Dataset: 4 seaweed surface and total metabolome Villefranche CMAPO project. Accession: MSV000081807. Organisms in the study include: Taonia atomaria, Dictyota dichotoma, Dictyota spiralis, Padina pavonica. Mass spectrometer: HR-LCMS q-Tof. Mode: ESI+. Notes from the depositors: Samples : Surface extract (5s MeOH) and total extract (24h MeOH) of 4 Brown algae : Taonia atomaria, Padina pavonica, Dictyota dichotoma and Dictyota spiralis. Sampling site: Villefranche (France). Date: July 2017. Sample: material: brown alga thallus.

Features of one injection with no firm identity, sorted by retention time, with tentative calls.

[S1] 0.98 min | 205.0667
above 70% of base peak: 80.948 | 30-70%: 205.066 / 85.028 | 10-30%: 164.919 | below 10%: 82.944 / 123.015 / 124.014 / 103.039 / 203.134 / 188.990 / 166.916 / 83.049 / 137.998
Best ion formula, uncertain: C6H14NaO6+. This scan alone may not settle the call. Some main peaks are unassigned, so the spectrum may be mixed.

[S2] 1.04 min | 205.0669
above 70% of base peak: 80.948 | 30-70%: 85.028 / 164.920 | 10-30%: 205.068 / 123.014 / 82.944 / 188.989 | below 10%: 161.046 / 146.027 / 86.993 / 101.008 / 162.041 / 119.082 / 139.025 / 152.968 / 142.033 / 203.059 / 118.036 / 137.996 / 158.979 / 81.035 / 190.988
Best ion formula, uncertain: C6H14NaO6+. This scan alone may not settle the call. Some main peaks are unassigned, so the spectrum may be mixed.

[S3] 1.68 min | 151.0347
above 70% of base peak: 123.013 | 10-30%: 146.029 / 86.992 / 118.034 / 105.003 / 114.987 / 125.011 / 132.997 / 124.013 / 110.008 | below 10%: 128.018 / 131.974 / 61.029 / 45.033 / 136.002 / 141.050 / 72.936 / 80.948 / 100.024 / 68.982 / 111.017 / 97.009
Fragments with one fitting formula: 45.033 C2H5O+. Formula: undetermined. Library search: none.

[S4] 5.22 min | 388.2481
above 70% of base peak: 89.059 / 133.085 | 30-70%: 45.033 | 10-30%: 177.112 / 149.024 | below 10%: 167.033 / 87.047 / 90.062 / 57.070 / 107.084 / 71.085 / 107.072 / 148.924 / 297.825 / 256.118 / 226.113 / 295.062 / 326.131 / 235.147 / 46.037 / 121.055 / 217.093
Fragment formulas: 177.112 C8H17O4+, 133.085 C6H13O3+, 89.059 C4H9O2+, 45.033 C2H5O+. [M+NH4]+ of C16H34O9, probably Octaethylene glycol, OCCOCCOCCOCCOCCOCCOCCOCCO. Class: Organooxygen compounds.
Ranked candidates for C16H34O9 [M+NH4]+: Octaethylene glycol, OCCOCCOCCOCCOCCOCCOCCOCCO, p=84%; something else, p=16%

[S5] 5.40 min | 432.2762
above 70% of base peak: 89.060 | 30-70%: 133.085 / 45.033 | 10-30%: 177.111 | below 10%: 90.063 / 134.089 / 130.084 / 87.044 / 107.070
Peaks explained: 133.085 C6H13O3+, 89.060 C4H9O2+, 45.033 C2H5O+. [M+NH4]+ of C18H38O10, probably Nonaethylene glycol, OCCOCCOCCOCCOCCOCCOCCOCCOCCO. Class: Organooxygen compounds.
Ranked candidates for C18H38O10 [M+NH4]+: Nonaethylene glycol, OCCOCCOCCOCCOCCOCCOCCOCCOCCO, p=83%; something else, p=17%

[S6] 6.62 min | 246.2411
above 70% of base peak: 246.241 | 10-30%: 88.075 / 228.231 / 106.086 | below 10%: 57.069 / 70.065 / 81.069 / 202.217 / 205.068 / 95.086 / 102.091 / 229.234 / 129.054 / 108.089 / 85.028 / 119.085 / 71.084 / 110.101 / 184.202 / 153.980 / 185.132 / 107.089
Losses from the precursor: H2O to 228.231. Fragment formulas: 228.231 C14H30NO+, 106.086 C4H12NO2+, 88.075 C4H10NO+, 81.069 C6H9+, 70.065 C4H8N+, 57.069 C4H9+. Ion C14H32NO2+, likely [M+H]+ of C14H31NO2; structure open.
Ranked candidates: 2-[decyl(2-hydroxyethyl)amino]ethanol, CCCCCCCCCCN(CCO)CCO as [M+H]+, p=35%; Myristic acid, CCCCCCCCCCCCCC(=O)O as [M+NH4]+, p=28%; something else, p=37%

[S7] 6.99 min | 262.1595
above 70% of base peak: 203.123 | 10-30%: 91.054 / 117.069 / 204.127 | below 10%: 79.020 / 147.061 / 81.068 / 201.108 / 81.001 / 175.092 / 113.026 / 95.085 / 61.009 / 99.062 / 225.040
Fragments with one fitting formula: 117.069 C9H9+, 91.054 C7H7+. Commonly read as 91.054 (benzyl or tropylium), though other structures fit. Formula: undetermined. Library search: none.

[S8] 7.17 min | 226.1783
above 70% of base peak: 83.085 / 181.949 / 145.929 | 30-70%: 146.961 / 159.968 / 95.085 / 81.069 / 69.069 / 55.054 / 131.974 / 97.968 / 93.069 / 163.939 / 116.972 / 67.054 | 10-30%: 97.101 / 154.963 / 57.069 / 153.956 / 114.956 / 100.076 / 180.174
Losses from the precursor: CH2O2 to 180.174. Main product ions: 95.085 C7H11+, 93.069 C7H9+, 83.085 C6H11+, 81.069 C6H9+, 69.069 C5H9+, 55.054 C4H7+. Best ion formula, uncertain: C13H24NO2+. Some main peaks are unassigned, so the spectrum may be mixed.

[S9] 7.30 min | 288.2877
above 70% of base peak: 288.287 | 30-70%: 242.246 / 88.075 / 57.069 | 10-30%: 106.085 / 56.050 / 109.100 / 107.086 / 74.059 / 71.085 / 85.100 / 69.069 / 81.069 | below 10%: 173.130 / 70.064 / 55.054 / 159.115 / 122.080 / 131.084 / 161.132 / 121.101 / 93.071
Losses from the precursor: C2H6O to 242.246. Assigned ions: 242.246 C15H32NO+, 109.100 C8H13+, 85.100 C6H13+, 71.085 C5H11+, 69.069 C5H9+, 57.069 C4H9+. Best ion formula, uncertain: C17H38NO2+.

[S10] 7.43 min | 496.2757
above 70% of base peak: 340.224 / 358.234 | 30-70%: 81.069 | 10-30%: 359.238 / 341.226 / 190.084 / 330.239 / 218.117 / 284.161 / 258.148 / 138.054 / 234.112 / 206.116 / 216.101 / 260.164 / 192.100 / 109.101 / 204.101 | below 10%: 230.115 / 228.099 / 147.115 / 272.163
Fragments with one fitting formula: 109.101 C8H13+, 81.069 C6H9+. Tentative formulas, best first: C28H38N3O5+ (100% of fragment height). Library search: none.

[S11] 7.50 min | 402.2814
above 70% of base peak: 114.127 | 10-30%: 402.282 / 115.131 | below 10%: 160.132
Tentative formulas, best first: C21H40NO6+ (57% of fragment height). Under C21H40NO6+: fragment formulas: 160.132 C8H18NO2+, 114.127 C7H16N+. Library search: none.

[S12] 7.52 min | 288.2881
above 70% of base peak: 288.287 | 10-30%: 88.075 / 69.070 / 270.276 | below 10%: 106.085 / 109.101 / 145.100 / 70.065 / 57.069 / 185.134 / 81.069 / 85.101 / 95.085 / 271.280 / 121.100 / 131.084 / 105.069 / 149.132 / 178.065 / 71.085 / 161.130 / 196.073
Peaks explained: 270.276 C17H36NO+, 109.101 C8H13+, 106.085 C4H12NO2+, 88.075 C4H10NO+, 70.065 C4H8N+, 69.070 C5H9+. Best ion formula, uncertain: C17H38NO2+.
Ranked candidates for C17H34O2 [M+NH4]+: FA 17:0, CCCCCCCCCCCCCCCCC(=O)O, p=30%; Methyl hexadecanoate, CCCCCCCCCCCCCCCC(=O)OC, p=8%; something else, p=62%

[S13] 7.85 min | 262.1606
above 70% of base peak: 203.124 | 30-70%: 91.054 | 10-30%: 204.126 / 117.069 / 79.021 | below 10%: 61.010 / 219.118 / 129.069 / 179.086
Fragments with one fitting formula: 117.069 C9H9+, 91.054 C7H7+. Commonly read as 91.054 (benzyl or tropylium), though other structures fit. Formula: undetermined. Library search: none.

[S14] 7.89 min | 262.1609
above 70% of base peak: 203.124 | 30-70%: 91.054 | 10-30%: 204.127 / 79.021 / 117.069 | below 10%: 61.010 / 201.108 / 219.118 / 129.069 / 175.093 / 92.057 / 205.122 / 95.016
Fragments with one fitting formula: 117.069 C9H9+, 91.054 C7H7+. Commonly read as 91.054 (benzyl or tropylium), though other structures fit. Formula: undetermined. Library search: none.

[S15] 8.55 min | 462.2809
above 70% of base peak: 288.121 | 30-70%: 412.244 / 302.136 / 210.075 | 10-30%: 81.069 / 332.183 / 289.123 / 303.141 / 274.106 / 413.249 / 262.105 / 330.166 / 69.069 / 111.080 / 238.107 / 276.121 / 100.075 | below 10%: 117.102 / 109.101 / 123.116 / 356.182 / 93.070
Assigned ions: 412.244 C25H34NO4+, 302.136 C17H20NO4+, 288.121 C16H18NO4+. Ion C26H40NO6+, likely [M+H]+ of C26H39NO6; structure open.
